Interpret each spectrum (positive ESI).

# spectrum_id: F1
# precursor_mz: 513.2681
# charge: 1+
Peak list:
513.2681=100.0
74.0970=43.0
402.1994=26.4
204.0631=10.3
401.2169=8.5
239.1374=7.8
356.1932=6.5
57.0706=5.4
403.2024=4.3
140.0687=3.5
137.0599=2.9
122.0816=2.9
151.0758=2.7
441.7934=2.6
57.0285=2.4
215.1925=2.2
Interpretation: By mass alone: 151.0758 C9H11O2+, 137.0599 C8H9O2+, 122.0816 C4H12NO3+, 74.0970 C4H12N+. tR 3.3 min.

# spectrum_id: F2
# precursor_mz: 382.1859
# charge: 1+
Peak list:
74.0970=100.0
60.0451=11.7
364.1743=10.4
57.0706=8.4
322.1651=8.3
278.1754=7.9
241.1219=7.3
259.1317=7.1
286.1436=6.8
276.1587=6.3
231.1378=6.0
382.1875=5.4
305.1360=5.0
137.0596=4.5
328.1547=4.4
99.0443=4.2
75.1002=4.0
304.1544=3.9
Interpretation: C19H28NO7+; most likely C19H27NO7 as [M+H]+. No structure assigned. tR 3.3 min.
Fragment ions: 382.1875 precursor; 328.1547 C19H22NO4+; 322.1651 C17H24NO5+; 286.1436 C17H20NO3+; 278.1754 C16H24NO3+; 241.1219 C16H17O2+; 231.1378 C15H19O2+; 137.0596 C8H9O2+; 99.0443 C5H7O2+; 74.0970 C4H12N+; 60.0451 C2H6NO+; 57.0706 C4H9+

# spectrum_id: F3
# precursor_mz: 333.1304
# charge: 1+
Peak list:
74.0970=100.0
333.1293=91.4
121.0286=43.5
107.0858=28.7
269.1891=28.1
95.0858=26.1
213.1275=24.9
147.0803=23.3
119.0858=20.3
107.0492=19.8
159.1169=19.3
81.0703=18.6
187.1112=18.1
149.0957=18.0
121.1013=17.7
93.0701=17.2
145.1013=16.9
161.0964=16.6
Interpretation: C16H22NaO6+; most likely C16H22O6 as [M+Na]+. No structure assigned. This ion alone may not settle the call. tR 3.3 min.
Fragment ions: 333.1293 precursor; 213.1275 C15H17O+; 187.1112 C13H15O+; 161.0964 C11H13O+; 121.0286 C7H5O2+; 119.0858 C9H11+; 107.0858 C8H11+; 107.0492 C7H7O+; 95.0858 C7H11+; 93.0701 C7H9+; 81.0703 C6H9+

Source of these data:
Source given for the study: environmental samples
Instrument: Q Exactive HF
Study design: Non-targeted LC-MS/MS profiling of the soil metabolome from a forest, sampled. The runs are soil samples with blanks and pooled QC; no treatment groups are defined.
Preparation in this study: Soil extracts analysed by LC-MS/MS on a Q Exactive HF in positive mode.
Run details: method: positive mode LC-MS/MS, Q Exactive HF; setting: forest; material: forest soil
Data set: Tuebingen Forest Soil Meta-Metabolome
Keywords: Soil, Meta-Metabolome
Accession: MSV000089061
